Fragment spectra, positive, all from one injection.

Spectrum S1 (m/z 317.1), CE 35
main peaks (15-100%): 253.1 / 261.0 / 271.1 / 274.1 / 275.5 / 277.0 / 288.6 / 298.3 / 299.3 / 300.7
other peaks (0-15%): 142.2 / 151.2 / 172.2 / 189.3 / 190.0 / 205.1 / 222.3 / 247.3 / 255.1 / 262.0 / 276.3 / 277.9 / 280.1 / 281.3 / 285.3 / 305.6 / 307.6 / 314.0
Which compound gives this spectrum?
Ion formula probably C14H13N4O5+. The call may need more than this one scan. tR 34.8 min.

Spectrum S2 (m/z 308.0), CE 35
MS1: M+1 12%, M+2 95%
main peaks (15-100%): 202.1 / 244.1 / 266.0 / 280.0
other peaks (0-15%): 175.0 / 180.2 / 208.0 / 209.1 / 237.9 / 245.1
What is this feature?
Reads as inorganic or metal-containing ion. This scan alone may not settle the call. (p = 0.78). tR 55.1 min.

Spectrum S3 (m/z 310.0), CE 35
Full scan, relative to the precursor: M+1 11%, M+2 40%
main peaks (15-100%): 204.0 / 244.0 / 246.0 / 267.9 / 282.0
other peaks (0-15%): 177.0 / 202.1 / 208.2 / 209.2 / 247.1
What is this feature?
Reads as inorganic or metal-containing ion. This scan alone may not settle the call. (p = 0.78). tR 55.1 min.

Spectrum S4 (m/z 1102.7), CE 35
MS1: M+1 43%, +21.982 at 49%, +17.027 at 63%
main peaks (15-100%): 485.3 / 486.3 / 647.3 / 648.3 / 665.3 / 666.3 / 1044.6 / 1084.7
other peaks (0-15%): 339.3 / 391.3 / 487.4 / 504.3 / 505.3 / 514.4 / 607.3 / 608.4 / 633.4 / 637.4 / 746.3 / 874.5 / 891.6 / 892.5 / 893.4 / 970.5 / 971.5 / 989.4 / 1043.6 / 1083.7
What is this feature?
Ion formula probably C56H100N3O18+. The call may need more than this one scan. (p = 0.59). tR 40.3 min.

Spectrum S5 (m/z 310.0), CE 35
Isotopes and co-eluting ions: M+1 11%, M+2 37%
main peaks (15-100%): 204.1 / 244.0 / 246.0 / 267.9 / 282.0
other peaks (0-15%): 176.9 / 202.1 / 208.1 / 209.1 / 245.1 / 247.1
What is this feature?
Reads as inorganic or metal-containing ion. This scan alone may not settle the call. (p = 0.78). tR 55.2 min.

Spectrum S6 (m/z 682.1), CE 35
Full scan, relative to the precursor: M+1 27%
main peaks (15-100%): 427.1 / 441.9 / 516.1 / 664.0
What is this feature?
Reads as inorganic or metal-containing ion. This scan alone may not settle the call. (p = 0.78). tR 40.6 min.

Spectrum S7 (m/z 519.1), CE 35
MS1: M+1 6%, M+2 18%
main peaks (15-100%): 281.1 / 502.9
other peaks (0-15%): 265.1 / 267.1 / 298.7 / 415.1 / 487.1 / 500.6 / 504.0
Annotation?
Reads as siloxane background ion. This scan alone may not settle the call. (p = 0.93). tR 47.2 min.

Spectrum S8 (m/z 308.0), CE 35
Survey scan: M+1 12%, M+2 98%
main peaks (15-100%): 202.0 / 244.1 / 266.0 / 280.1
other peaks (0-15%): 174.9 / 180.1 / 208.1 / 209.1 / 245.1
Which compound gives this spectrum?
Reads as inorganic or metal-containing ion. This scan alone may not settle the call. (p = 0.78). tR 55.2 min.

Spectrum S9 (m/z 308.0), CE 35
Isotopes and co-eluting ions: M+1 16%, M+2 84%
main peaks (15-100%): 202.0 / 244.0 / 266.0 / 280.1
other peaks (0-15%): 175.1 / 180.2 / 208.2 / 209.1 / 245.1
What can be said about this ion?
Reads as inorganic or metal-containing ion. This scan alone may not settle the call. (p = 0.78). tR 55.1 min.

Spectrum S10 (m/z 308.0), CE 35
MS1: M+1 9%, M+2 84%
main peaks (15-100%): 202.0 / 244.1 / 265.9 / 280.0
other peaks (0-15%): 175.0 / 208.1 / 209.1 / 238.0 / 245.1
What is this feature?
Reads as inorganic or metal-containing ion. This scan alone may not settle the call. (p = 0.78). tR 55.1 min.

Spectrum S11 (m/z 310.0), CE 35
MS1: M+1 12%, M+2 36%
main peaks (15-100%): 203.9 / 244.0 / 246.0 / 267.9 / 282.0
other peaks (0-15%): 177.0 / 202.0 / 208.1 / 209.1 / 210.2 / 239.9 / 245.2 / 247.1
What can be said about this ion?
Reads as inorganic or metal-containing ion. This scan alone may not settle the call. (p = 0.78). tR 55.1 min.

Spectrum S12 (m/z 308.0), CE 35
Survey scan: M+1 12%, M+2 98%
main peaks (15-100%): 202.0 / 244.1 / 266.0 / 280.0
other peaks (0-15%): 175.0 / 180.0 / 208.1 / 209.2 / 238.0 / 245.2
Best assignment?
Reads as inorganic or metal-containing ion. This scan alone may not settle the call. (p = 0.78). tR 55.1 min.

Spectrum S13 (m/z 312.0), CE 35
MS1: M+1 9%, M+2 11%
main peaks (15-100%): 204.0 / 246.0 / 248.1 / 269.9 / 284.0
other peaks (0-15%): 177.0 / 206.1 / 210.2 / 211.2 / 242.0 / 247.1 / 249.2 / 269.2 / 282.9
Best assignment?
Reads as inorganic or metal-containing ion. This scan alone may not settle the call. (p = 0.78). tR 55.2 min.

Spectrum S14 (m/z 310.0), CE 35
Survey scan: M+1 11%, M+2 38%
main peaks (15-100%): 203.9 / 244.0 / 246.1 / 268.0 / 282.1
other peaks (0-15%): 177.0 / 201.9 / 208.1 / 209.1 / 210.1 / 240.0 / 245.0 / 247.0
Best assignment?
Reads as inorganic or metal-containing ion. This scan alone may not settle the call. (p = 0.78). tR 55.1 min.

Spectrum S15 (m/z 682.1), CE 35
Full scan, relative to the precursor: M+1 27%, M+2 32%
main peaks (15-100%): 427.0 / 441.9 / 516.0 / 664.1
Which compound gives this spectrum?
Reads as inorganic or metal-containing ion. This scan alone may not settle the call. (p = 0.78). tR 40.2 min.

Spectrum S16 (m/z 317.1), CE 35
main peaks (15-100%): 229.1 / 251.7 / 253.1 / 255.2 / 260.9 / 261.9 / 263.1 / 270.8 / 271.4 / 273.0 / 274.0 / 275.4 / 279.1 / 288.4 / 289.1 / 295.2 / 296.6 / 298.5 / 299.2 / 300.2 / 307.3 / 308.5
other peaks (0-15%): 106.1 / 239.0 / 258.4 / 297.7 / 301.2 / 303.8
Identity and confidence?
Ion formula probably C14H13N4O5+. The call may need more than this one scan. tR 34.8 min.

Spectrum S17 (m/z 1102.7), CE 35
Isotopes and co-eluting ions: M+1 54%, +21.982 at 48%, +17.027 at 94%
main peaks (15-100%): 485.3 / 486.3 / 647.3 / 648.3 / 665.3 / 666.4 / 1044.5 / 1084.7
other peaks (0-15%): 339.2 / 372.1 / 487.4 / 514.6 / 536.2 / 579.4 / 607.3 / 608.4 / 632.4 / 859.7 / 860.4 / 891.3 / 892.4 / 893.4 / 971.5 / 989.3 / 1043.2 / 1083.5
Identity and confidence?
Ion formula probably C56H100N3O18+. The call may need more than this one scan. (p = 0.50). tR 39.6 min.

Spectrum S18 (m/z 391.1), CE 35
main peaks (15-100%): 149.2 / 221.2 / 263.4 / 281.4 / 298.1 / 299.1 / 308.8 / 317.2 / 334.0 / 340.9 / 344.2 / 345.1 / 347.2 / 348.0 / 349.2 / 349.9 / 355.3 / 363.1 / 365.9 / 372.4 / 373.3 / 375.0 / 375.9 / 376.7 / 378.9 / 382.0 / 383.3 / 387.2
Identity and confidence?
Ion formula probably C13H19N4O10+. The call may need more than this one scan. tR 38.2 min.

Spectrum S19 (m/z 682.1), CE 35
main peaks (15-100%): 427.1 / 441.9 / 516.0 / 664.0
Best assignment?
Reads as inorganic or metal-containing ion. This scan alone may not settle the call. (p = 0.78). tR 40.5 min.

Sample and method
Instrument: LTQ-FT (Thermo Fisher Scientific)
This injection: a blank or control run
Project: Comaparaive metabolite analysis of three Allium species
